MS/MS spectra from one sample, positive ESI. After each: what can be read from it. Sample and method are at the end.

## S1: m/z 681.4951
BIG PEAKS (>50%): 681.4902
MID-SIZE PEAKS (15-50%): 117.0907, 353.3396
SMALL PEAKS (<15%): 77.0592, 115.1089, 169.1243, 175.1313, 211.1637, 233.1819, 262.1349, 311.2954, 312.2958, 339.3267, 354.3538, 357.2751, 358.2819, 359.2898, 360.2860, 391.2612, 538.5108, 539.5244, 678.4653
Low-mass fragments fit 117.0907 C6H13O2+, 77.0592 C3H9O2+. RT = 8.2 min

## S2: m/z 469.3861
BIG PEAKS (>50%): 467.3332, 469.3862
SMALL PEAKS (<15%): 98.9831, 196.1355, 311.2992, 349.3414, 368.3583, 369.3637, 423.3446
Ion formula C26H54NaO5+; adduct and structure open. Another ion of the same compound would help confirm this. RT = 7.8 min

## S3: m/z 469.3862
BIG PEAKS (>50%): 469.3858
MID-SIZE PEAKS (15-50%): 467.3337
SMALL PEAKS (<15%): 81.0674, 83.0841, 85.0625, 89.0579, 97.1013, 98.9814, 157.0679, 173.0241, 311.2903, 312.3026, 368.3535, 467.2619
Tentative composition C26H54NaO5+. Another ion of the same compound would help confirm this. RT = 7.8 min

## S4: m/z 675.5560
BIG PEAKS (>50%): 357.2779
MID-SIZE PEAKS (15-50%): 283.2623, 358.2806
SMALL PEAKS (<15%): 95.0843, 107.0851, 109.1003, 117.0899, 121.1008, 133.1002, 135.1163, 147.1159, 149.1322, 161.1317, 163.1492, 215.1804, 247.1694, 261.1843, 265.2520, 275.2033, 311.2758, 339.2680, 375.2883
Ion C42H75O6+, likely [M+H]+ of C42H74O6; structure open. Likely class: Steroids and steroid derivatives. Confidence 0.88. RT = 8.2 min.
Peaks: 375.2883 C24H39O3+; 357.2779 C24H37O2+; 283.2623 C18H35O2+; 265.2520 C18H33O+; 261.1843 C17H25O2+; 161.1317 C12H17+; 149.1322 C11H17+; 147.1159 C11H15+; 135.1163 C10H15+; 133.1002 C10H13+; 121.1008 C9H13+; 109.1003 C8H13+; 107.0851 C8H11+
Possible structures for C42H74O6 [M+H]+ (probability): CCCCCCC(O)CCCCCCCCCCC(=O)OC1CCC2(C)C(CCC3C2CC(O)C2(C)C(C(C)CCC(=O)O)CCC32)C1 (in silico), p=8%; CCCCCCC(O)CCCCCCCCCCC(=O)OC1CCC2(C)C(C1)CC(O)C1C2CCC2(C)C(C(C)CCC(=O)O)CCC12 (in silico), p=6%; other, p=86%

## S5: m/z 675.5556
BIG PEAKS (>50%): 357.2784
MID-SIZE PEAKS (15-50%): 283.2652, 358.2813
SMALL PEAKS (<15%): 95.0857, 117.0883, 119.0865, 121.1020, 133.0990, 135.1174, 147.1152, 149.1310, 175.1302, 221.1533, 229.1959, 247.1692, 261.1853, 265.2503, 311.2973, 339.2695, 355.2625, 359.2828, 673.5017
Low-mass fragments fit 149.1310 C11H17+, 147.1152 C11H15+. RT = 8.1 min

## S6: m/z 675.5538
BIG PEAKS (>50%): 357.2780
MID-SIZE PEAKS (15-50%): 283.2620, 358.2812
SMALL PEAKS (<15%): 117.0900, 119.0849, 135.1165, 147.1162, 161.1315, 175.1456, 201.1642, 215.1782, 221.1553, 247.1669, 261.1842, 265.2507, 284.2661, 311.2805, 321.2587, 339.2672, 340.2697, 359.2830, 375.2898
Ion C42H75O6+, likely [M+H]+ of C42H74O6; structure open. Likely class: Steroids and steroid derivatives. Confidence 0.89. RT = 8.2 min.
Peaks: 357.2780 C24H37O2+; 339.2672 C24H35O+; 283.2620 C18H35O2+; 265.2507 C18H33O+
Possible structures for C42H74O6 [M+H]+ (probability): CCCCCCC(O)CCCCCCCCCCC(=O)OC1CCC2(C)C(CCC3C2CC(O)C2(C)C(C(C)CCC(=O)O)CCC32)C1 (in silico), p=8%; CCCCCCC(O)CCCCCCCCCCC(=O)OC1CCC2(C)C(C1)CC(O)C1C2CCC2(C)C(C(C)CCC(=O)O)CCC12 (in silico), p=6%; other, p=86%

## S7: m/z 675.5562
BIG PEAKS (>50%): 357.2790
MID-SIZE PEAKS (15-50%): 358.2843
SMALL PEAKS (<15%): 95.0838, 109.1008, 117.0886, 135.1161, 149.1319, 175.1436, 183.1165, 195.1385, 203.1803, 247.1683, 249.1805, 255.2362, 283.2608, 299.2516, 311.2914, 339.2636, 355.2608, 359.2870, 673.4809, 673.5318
Tentative composition C42H75O6+. A better scan would help confirm this. RT = 8.1 min

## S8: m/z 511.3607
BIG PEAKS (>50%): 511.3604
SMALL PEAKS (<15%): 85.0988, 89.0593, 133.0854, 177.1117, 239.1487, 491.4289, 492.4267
Ion C27H52NaO7+, likely [M+Na]+ of C27H52O7; structure open. Another ion of the same compound would help confirm this. Confidence 0.82. RT = 7.8 min

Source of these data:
Species: Homo sapiens
Instrument: maXis
Extract: 90% ethanol
Method: RP C18 LC-MS/MS positive, maXis qTOF
Material: feces (swab extract)
Project: AMG 500 antibiotics 09222016
Tags: Fecal, American Gut, antibiotic
